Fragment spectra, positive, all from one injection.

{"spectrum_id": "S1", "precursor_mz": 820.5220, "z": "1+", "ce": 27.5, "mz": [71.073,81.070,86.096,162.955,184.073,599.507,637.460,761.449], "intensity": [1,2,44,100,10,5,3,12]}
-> Likely the lipid PC 36:4 (C44H80NO8P, [M+K]+). Another ion of the same compound would help confirm this. Retention 15.5 min.
Annotated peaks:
- 86.096: C5H12N+
- 162.955: C2H5KO4P+
- 761.449: C41H71KO8P+ loss of C3H9N

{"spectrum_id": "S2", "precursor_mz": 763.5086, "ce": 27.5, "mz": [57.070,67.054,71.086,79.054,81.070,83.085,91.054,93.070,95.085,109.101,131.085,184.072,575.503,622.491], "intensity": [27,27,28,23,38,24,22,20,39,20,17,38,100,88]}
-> Composition C43H73NO8P+; not identified further. Likely class: Glycerophospholipids. The selected precursor is its M+1 isotope peak. Retention 15.5 min.

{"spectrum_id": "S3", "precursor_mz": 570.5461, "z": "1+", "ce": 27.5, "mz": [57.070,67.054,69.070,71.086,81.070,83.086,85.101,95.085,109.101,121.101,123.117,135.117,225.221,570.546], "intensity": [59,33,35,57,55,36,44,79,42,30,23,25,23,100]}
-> Formula candidates: C35H72NO4+ (97% of fragment height). Under C35H72NO4+: fragments: 225.221 C15H29O+, 135.117 C10H15+, 123.117 C9H15+, 121.101 C9H13+, 109.101 C8H13+, 95.085 C7H11+, 85.101 C6H13+, 83.086 C6H11+, 81.070 C6H9+, 71.086 C5H11+, 69.070 C5H9+, 67.054 C5H7+, 57.070 C4H9+. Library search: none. Retention 15.5 min.

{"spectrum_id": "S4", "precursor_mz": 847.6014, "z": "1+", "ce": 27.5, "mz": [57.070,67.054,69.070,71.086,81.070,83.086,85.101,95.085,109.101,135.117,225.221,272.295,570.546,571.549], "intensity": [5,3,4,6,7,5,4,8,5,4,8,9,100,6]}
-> By mass alone: 109.101 C8H13+, 95.085 C7H11+, 81.070 C6H9+, 71.086 C5H11+. No confident formula. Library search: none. Retention 15.5 min.

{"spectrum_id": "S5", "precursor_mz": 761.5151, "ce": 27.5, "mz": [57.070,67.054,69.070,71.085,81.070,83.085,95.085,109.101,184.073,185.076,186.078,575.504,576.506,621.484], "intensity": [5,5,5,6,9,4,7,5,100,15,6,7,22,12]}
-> By mass alone: 109.101 C8H13+, 95.085 C7H11+, 81.070 C6H9+, 71.085 C5H11+, 57.070 C4H9+. No confident formula. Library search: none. Retention 15.5 min.

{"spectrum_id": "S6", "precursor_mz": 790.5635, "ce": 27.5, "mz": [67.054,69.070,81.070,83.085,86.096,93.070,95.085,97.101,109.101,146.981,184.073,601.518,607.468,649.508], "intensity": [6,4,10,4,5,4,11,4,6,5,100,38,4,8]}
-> By mass alone: 109.101 C8H13+, 95.085 C7H11+, 86.096 C5H12N+, 81.070 C6H9+, 67.054 C5H7+. No confident formula. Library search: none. The spectrum may be mixed. Retention 15.6 min.

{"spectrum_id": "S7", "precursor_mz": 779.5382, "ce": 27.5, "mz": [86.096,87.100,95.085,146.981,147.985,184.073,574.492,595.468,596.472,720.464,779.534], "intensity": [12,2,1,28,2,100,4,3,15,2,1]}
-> Composition C42H78NNaO8P+; not identified further. Likely class: Glycerophospholipids. The selected precursor is its M+1 isotope peak. Retention 15.6 min.

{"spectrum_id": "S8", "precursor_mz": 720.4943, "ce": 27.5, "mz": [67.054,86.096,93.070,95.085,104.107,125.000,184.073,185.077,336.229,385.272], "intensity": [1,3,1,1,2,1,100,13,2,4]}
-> Likely formula C41H70NO7P ([M+H]+, ion C41H71NO7P+). Likely class: Glycerophospholipids. The spectrum may be mixed. Retention 15.6 min.
Annotated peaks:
- 385.272: C25H37O3+

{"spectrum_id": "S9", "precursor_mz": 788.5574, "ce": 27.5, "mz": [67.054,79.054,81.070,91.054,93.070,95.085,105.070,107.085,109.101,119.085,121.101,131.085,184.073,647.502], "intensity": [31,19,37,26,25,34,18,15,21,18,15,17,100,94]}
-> Ion formula probably C46H79NO7P+. The spectrum may be mixed. Retention 15.6 min.
Annotated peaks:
- 67.054: C5H7+
- 79.054: C6H7+
- 81.070: C6H9+
- 91.054: C7H7+
- 93.070: C7H9+
- 95.085: C7H11+
- 105.070: C8H9+
- 107.085: C8H11+
- 109.101: C8H13+
- 119.085: C9H11+
- 121.101: C9H13+
- 131.085: C10H11+

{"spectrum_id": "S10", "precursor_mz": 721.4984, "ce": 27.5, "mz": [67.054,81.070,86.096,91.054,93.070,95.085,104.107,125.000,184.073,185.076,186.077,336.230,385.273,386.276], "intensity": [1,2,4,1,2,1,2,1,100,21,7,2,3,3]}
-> Ion formula probably C41H71NO7P+. The selected precursor is its M+1 isotope peak. The spectrum may be mixed. Retention 15.6 min.

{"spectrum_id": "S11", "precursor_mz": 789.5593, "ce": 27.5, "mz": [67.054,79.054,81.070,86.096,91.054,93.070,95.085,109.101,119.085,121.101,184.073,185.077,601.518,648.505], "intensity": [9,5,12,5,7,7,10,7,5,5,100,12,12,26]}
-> By mass alone: 119.085 C9H11+, 109.101 C8H13+, 95.085 C7H11+, 93.070 C7H9+, 91.054 C7H7+, 86.096 C5H12N+, 81.070 C6H9+, 79.054 C6H7+, 67.054 C5H7+. No confident formula. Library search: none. The spectrum may be mixed. Retention 15.7 min.

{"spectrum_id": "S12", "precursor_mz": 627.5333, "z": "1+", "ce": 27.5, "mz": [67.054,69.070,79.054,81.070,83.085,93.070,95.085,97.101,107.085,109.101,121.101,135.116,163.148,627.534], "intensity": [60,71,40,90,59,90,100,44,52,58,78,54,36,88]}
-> Ion formula probably C41H71O4+. Likely class: Glycerolipids. Retention 15.7 min.
Annotated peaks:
- 67.054: C5H7+
- 69.070: C5H9+
- 79.054: C6H7+
- 81.070: C6H9+
- 83.085: C6H11+
- 93.070: C7H9+
- 95.085: C7H11+
- 97.101: C7H13+
- 107.085: C8H11+
- 109.101: C8H13+
- 121.101: C9H13+
- 135.116: C10H15+
- 163.148: C12H19+
- 627.534: C41H71O4+ precursor

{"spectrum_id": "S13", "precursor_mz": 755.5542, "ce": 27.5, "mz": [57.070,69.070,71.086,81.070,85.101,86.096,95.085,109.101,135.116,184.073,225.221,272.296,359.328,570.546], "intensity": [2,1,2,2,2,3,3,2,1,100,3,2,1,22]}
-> No confident formula. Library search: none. Retention 15.7 min.

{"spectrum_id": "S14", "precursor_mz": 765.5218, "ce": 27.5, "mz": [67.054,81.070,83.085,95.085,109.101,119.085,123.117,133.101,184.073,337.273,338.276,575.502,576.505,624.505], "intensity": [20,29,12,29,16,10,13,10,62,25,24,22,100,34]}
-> Composition C43H75NO8P+; not identified further. Likely class: Glycerophospholipids. The selected precursor is its M+1 isotope peak. The spectrum may be mixed. Retention 15.7 min.

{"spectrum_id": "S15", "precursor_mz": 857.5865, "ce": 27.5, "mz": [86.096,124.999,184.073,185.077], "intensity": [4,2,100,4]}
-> Lipid PC 42:9 (C50H82NO8P, [M+H]+); chains and positions are not fixed. The selected precursor is its M+1 isotope peak. Retention 15.8 min.

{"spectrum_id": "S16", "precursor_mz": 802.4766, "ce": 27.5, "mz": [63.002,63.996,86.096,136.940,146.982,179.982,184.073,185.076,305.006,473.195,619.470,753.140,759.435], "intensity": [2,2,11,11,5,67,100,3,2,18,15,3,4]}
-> Likely the lipid PE 38:6 (C43H74NO8P, [M+K]+). Another ion of the same compound would help confirm this. Retention 15.8 min.
Annotated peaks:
- 86.096: C5H12N+
- 179.982: C2H8KNO4P+

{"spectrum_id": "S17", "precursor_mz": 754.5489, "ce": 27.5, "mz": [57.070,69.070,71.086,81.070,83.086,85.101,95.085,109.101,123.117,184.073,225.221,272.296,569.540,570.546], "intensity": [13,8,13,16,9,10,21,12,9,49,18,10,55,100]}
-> By mass alone: 123.117 C9H15+, 109.101 C8H13+, 95.085 C7H11+, 85.101 C6H13+, 83.086 C6H11+, 81.070 C6H9+, 71.086 C5H11+, 69.070 C5H9+, 57.070 C4H9+. No confident formula. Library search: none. Retention 15.8 min.

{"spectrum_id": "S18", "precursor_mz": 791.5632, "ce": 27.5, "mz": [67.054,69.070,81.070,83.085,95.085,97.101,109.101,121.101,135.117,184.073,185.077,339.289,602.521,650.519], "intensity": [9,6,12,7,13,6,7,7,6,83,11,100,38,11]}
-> By mass alone: 135.117 C10H15+, 121.101 C9H13+, 109.101 C8H13+, 97.101 C7H13+, 95.085 C7H11+, 83.085 C6H11+, 81.070 C6H9+, 69.070 C5H9+, 67.054 C5H7+. No confident formula. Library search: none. Retention 15.9 min.

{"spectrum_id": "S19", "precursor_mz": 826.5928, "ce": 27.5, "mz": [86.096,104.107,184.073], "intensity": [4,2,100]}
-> Likely the lipid PC 38:4;O (C46H84NO9P, [M+H]+). Retention 15.9 min.

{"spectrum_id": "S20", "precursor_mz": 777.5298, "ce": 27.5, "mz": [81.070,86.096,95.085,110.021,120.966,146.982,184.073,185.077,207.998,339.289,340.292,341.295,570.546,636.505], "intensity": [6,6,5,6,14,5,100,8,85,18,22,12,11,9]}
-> By mass alone: 95.085 C7H11+, 86.096 C5H12N+, 81.070 C6H9+. No confident formula. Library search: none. Retention 15.9 min.

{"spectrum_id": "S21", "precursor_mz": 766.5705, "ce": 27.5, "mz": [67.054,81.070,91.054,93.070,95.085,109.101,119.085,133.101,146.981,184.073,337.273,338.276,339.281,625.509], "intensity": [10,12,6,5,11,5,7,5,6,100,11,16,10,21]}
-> Ion formula probably C44H81NO7P+. The spectrum may be mixed. Retention 15.9 min.
Annotated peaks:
- 67.054: C5H7+
- 81.070: C6H9+
- 91.054: C7H7+
- 93.070: C7H9+
- 95.085: C7H11+
- 109.101: C8H13+
- 119.085: C9H11+
- 133.101: C10H13+
- 337.273: C21H37O3+

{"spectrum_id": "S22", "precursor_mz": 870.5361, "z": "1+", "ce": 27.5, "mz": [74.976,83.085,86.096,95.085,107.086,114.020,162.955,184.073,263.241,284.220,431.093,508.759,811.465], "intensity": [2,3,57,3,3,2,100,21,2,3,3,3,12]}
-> Precursor loses C3H9N to 811.465. By mass alone: 86.096 C5H12N+. No confident formula. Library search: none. Retention 15.9 min.

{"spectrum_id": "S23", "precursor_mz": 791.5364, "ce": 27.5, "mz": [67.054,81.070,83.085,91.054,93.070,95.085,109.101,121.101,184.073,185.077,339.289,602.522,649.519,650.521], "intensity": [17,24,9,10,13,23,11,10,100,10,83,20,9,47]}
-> Ion formula probably C45H77NO8P+. The selected precursor is its M+1 isotope peak. Retention 15.9 min.

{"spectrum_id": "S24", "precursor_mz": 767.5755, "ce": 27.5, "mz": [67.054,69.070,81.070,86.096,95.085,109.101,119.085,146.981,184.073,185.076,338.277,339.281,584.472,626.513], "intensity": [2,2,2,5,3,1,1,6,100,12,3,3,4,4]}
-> Ion formula probably C44H81NO7P+. The selected precursor is its M+1 isotope peak. The spectrum may be mixed. Retention 15.9 min.

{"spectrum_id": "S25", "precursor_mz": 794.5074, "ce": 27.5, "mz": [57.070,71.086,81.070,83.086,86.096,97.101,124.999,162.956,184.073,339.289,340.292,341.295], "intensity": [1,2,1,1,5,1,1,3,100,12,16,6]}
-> Likely the lipid PC 34:3 (C42H78NO8P, [M+K]+). Another ion of the same compound would help confirm this. The spectrum may be mixed. Retention 15.9 min.
Annotated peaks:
- 86.096: C5H12N+
- 339.289: C21H39O3+

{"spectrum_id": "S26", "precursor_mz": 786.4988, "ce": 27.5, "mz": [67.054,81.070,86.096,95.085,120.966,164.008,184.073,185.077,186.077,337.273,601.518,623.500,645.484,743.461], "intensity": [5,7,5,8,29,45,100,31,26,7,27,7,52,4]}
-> Ion formula probably C43H74NNaO8P+. Likely class: Glycerophospholipids. This scan alone may not settle the call. Retention 15.9 min.
Annotated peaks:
- 67.054: C5H7+
- 81.070: C6H9+
- 86.096: C5H12N+
- 95.085: C7H11+
- 164.008: C2H8NNaO4P+
- 337.273: C21H37O3+
- 645.484: C41H66NaO4+
- 743.461: C41H69NaO8P+ loss of C2H5N

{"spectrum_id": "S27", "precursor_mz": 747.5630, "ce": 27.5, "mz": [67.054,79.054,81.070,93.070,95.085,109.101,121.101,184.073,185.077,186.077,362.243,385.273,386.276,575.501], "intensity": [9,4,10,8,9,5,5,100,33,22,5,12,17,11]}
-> A weak lead: PC 32:2, C40H76NO8P, [M+NH4]+. The spectrum may be mixed. Retention 15.9 min.
Annotated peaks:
- 67.054: C5H7+
- 79.054: C6H7+
- 81.070: C6H9+
- 93.070: C7H9+
- 95.085: C7H11+
- 109.101: C8H13+
- 121.101: C9H13+
- 385.273: C25H37O3+
- 575.501: C37H67O4+

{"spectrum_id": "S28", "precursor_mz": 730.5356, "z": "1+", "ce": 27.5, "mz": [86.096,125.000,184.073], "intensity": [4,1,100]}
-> Likely formula C40H76NO8P ([M+H]+, ion C40H77NO8P+). Retention 16.0 min.

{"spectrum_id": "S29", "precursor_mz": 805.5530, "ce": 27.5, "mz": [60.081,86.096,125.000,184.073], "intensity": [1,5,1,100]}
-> Ion formula probably C44H80NNaO8P+. Likely class: Glycerophospholipids. The selected precursor is its M+1 isotope peak. Retention 16.0 min.

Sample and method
MS platform: Thermo Q Exactive Orbitrap
Sample metadata: run type: pooled QC; method: positive mode; chromatography: Reversed phase; Imtakt Cadenza CD-C18 (150 x 2.1mm, 3um); material: Heart; treatment: Control Diet
Data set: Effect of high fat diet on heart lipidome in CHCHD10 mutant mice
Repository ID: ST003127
